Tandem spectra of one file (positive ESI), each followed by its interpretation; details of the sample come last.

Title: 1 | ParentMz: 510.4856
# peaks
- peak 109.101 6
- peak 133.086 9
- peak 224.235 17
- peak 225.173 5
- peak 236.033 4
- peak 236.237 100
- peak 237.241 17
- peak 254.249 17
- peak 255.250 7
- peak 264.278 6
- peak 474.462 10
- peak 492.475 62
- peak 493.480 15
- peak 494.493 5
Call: Losses from the precursor: H2O to 492.475. By mass alone: 133.086 C6H13O3+, 109.101 C8H13+. Elutes at 9.3 min.

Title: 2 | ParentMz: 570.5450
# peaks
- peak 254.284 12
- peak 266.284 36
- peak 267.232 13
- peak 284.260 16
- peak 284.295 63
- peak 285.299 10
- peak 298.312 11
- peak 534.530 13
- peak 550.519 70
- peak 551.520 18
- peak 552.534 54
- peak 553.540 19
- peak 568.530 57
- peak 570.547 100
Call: Ion formula C35H72NO4+; adduct and structure open. Elutes at 9.5 min.

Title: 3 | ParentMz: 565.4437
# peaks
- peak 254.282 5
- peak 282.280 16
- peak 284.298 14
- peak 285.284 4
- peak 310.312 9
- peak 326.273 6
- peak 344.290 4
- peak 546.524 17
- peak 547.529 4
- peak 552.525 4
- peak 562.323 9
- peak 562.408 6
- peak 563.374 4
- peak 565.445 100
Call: Best ion formula, uncertain: C32H62NaO6+. This ion alone may not settle the call. Elutes at 9.7 min.

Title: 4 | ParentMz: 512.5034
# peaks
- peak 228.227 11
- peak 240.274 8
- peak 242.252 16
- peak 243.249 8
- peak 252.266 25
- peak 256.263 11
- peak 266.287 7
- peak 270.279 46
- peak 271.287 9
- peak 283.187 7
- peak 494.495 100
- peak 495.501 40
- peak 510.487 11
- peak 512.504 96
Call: Ion formula C32H66NO3+; adduct and structure open. A better scan would help confirm this. Elutes at 9.4 min.

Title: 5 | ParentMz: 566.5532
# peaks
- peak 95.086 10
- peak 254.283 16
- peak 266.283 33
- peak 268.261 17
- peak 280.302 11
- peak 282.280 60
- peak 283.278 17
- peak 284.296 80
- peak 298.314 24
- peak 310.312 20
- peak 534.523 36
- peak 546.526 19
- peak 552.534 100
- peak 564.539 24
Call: Formula candidates: C36H72NO3+ (53% of fragment height). Elutes at 9.7 min.

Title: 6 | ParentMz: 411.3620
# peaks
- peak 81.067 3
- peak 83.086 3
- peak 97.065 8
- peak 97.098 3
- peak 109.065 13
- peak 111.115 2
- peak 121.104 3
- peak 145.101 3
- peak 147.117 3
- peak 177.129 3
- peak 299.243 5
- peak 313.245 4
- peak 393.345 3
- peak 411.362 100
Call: Best ion formula, uncertain: C29H47O+. Elutes at 9.4 min.

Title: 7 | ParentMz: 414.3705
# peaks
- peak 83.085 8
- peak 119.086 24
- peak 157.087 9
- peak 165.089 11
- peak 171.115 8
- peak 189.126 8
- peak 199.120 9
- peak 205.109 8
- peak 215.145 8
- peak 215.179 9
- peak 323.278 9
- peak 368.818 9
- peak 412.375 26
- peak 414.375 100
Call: By mass alone: 119.086 C9H11+. Elutes at 9.4 min.

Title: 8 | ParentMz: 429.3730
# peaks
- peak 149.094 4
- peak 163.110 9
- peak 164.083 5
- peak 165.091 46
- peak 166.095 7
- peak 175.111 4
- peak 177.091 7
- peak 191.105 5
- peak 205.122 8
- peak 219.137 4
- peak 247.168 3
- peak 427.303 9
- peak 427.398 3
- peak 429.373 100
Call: Likely formula C29H48O2 ([M+H]+, ion C29H49O2+). Likely class: Prenol lipids. (p = 0.71). Elutes at 9.7 min.
Peak assignments: 164.083 C10H12O2+•; 165.091 C10H13O2+; 175.111 C12H15O+; 177.091 C11H13O2+; 205.122 C13H17O2+; 219.137 C14H19O2+; 247.168 C16H23O2+; 429.373 C29H49O2+ precursor
Chance of each structure for C29H48O2 [M+H]+: C=C(C)CCCC(C)CCCC(C)CCCC1(C)CCc2c(C)c(O)c(C)c(C)c2O1, p=30%; C=C(C)C(CCC(C)CCCC(C)C)CCC1(C)CCc2c(C)c(O)c(C)c(C)c2O1, p=3%; none of these, p=67%

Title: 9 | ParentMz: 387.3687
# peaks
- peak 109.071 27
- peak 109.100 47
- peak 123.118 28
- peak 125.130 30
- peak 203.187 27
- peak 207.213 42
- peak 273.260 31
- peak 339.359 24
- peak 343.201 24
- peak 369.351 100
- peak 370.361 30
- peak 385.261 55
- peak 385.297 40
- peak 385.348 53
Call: Unassigned. Elutes at 9.6 min.

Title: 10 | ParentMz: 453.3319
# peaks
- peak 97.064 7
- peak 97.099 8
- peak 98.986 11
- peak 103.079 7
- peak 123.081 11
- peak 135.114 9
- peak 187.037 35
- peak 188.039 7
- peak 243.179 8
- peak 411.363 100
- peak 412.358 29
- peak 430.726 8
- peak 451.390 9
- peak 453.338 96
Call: No annotation. Elutes at 9.4 min.

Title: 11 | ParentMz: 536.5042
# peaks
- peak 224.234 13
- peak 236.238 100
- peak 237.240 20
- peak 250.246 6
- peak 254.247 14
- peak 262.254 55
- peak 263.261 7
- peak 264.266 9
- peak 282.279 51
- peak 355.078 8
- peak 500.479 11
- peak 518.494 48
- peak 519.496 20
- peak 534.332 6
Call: Likely formula C34H65NO3 ([M+H]+, ion C34H66NO3+). A better scan would help confirm this. (p = 0.78). Elutes at 9.4 min.
Peak assignments: 236.238 C16H30N+; 254.247 C16H32NO+; 282.279 C18H36NO+; 518.494 C34H64NO2+

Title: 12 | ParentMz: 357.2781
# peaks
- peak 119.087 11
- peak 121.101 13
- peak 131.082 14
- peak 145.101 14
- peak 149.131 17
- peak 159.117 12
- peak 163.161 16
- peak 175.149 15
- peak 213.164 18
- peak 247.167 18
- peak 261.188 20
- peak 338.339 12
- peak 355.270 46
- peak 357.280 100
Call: Best ion formula, uncertain: C24H37O2+. A better scan would help confirm this. Elutes at 9.5 min.

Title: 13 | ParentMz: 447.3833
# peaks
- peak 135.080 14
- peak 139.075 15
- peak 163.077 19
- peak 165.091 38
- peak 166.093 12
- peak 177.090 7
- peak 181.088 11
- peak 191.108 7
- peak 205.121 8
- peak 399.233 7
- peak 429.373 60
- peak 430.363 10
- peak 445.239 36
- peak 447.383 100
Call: Ion formula C29H51O3+; adduct and structure open. A better scan would help confirm this. (p = 0.95). Elutes at 9.5 min.
Peak assignments: 135.080 C9H11O+; 139.075 C8H11O2+; 165.091 C10H13O2+; 177.090 C11H13O2+; 429.373 C29H49O2+; 447.383 C29H51O3+ precursor
Chance of each structure for C29H50O3 [M+H]+: Tocopherylquinone, CC1=C(C)C(=O)C(CCC(C)(O)CCCC(C)CCCC(C)CCCC(C)C)=C(C)C1=O, p=30%; Cc1c(O)c(C)c2c(c1CO)OC(C)(CCCC(C)CCCC(C)CCCC(C)C)CC2, p=10%; 13-hydroxy-alpha-tocopherol, Cc1c(C)c2c(c(C)c1O)CCC(C)(CCCC(C)CCCC(C)CCCC(C)CO)O2, p=5%; Cc1c(C)c2c(c(C)c1O)CCC(C)(CCCC(C)CC(O)CC(C)CCCC(C)C)O2, p=4%; Cc1c(C)c2c(c(C)c1O)CCC(C)(CCCC(C)CCCC(C)CCCC(C)(C)O)O2, p=3%; none of these, p=48%

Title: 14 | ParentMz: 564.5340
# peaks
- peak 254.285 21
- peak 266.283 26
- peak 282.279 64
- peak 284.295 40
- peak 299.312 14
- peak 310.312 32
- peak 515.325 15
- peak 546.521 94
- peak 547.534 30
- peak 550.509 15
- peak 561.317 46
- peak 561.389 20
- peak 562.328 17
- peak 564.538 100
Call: Losses from the precursor: H2O to 546.521. Elutes at 9.7 min.

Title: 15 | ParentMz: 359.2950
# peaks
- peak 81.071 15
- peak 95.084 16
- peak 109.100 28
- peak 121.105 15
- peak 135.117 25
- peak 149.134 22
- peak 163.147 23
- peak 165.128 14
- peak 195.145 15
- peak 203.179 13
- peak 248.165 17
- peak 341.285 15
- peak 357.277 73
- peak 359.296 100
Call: Ion formula C24H39O2+; adduct and structure open. Elutes at 9.8 min.

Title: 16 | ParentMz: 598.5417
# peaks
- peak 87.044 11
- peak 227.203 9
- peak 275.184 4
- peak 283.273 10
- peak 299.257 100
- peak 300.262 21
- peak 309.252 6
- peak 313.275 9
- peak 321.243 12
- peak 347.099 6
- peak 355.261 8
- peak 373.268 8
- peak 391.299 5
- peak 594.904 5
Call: Likely formula C36H68O5 ([M+NH4]+, ion C36H72NO5+). (p = 0.86). Elutes at 9.5 min.
Peak assignments: 87.044 C4H7O2+; 275.184 C14H27O5+; 299.257 C18H35O3+; 321.243 C20H33O3+

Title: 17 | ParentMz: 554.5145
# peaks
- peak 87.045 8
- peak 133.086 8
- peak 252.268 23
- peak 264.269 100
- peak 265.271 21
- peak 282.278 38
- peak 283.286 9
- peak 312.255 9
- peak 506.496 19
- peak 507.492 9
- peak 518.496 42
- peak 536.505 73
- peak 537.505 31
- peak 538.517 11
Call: Tentatively the lipid Cer 34:1;O3 (C34H67NO4, [M+H]+). A better scan would help confirm this. (p = 0.69). Elutes at 9.5 min.
Peak assignments: 252.268 C17H34N+; 264.269 C18H34N+; 282.278 C18H36NO+; 536.505 C34H66NO3+

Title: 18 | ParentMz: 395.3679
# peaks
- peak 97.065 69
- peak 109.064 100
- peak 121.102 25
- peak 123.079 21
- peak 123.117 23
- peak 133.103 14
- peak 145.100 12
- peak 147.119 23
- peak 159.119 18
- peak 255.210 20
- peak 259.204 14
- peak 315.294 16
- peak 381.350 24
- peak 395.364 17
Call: Best ion formula, uncertain: C29H47+. A better scan would help confirm this. Some main peaks are unassigned, so the spectrum may be mixed. Elutes at 9.6 min.

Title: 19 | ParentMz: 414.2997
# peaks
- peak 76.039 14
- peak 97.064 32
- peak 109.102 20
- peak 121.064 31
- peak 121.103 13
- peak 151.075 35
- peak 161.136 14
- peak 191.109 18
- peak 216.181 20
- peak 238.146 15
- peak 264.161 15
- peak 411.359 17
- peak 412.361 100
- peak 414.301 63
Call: Ion formula C26H40NO3+; adduct and structure open. A better scan would help confirm this. Elutes at 9.5 min.

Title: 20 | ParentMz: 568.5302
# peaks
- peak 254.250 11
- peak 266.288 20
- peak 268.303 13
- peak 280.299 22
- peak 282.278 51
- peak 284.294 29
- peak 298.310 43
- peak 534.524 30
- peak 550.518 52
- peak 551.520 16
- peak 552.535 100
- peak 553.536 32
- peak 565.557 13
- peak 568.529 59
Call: Ion formula C35H70NO4+; adduct and structure open. A better scan would help confirm this. Elutes at 9.6 min.

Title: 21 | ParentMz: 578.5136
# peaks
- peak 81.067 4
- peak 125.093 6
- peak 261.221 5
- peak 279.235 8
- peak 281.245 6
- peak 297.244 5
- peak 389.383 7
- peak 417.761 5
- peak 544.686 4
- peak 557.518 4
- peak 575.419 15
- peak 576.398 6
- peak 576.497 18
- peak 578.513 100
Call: Best ion formula, uncertain: C36H68NO4+. A better scan would help confirm this. Elutes at 9.4 min.

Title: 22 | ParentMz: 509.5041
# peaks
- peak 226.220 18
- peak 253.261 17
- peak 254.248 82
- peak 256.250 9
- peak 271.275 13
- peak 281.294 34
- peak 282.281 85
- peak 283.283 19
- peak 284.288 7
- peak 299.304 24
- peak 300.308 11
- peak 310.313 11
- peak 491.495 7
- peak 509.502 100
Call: Best ion formula, uncertain: C32H65N2O2+. A better scan would help confirm this. Elutes at 9.7 min.

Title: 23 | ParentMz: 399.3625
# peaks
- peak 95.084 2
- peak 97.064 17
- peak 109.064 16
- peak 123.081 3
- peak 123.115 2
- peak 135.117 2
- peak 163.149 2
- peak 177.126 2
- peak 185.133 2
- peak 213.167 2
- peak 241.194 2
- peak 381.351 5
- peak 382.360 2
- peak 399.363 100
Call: Likely formula C28H46O ([M+H]+, ion C28H47O+). A better scan would help confirm this. (p = 0.77). Elutes at 9.6 min.
Peak assignments: 97.064 C6H9O+; 123.081 C8H11O+; 135.117 C10H15+; 177.126 C12H17O+; 185.133 C14H17+; 381.351 C28H45+; 382.360 C28H46+•; 399.363 C28H47O+ precursor
Chance of each structure for C28H46O [M+H]+: CCC(C)CCCC(C)C1CCC2C3CCC4=CC(=O)CCC4(C)C3CCC12C, p=18%; campest-4-en-3-one, CC(C)C(C)CCC(C)C1CCC2C3CCC4=CC(=O)CCC4(C)C3CCC12C, p=13%; CCC(CCCC(C)C)C1CCC2C3CCC4=CC(=O)CCC4(C)C3CCC12C, p=5%; CC(C)CCCC(C)C1CCC2C3C(C)CC4=CC(=O)CCC4(C)C3CCC12C, p=5%; CCC(CCCC1CCC2C3CCC4=CC(=O)CCC4(C)C3CCC12C)C(C)C, p=4%; none of these, p=55%

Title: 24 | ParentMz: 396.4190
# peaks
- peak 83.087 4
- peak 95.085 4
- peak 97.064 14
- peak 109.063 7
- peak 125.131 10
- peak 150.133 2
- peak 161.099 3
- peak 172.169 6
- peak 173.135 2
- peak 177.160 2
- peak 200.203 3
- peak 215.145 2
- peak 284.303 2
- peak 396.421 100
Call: Best ion formula, uncertain: C26H54NO+. A better scan would help confirm this. Elutes at 9.4 min.

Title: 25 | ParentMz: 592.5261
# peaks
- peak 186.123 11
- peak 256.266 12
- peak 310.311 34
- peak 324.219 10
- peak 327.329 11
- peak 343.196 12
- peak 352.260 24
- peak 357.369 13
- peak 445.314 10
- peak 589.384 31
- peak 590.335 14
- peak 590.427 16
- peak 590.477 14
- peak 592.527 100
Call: Best ion formula, uncertain: C35H71NNaO4+. This ion alone may not settle the call. Elutes at 9.6 min.

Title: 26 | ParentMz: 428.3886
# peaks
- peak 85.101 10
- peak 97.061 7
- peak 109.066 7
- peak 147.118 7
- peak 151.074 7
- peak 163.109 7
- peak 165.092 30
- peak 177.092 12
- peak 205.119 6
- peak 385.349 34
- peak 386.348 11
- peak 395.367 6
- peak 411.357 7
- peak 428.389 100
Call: Best ion formula, uncertain: C29H50NO+. This ion alone may not settle the call. Elutes at 9.4 min.

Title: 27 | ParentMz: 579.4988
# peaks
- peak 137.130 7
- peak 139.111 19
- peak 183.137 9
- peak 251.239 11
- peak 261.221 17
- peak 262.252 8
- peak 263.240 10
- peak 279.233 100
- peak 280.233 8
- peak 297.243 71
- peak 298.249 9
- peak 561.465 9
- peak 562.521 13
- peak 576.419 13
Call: Best ion formula, uncertain: C36H67O5+. Elutes at 9.3 min.

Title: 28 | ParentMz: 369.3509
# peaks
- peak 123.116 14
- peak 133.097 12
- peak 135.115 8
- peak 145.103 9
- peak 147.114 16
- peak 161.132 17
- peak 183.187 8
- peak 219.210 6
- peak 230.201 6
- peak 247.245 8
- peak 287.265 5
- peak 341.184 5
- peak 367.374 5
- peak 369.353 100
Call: Ion formula C27H45+; adduct and structure open. A better scan would help confirm this. Elutes at 9.6 min.

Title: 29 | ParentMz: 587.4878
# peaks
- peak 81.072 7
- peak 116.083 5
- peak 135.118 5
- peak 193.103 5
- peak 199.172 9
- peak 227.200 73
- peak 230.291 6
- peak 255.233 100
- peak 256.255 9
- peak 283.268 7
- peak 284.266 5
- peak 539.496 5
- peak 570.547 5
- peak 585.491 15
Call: Best ion formula, uncertain: C34H67O7+. Elutes at 9.6 min.

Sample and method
Source: Homo sapiens
Acquired on: maXis impact HD
Study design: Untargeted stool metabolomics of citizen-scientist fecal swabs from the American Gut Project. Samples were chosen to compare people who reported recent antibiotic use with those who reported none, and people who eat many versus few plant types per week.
Material: stool (fecal swab)
Extract: 90% ethanol-water
Method: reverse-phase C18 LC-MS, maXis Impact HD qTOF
Title: American Gut Phase 1 - Metabolomics
Tags: human, stool, fecal, metabolome
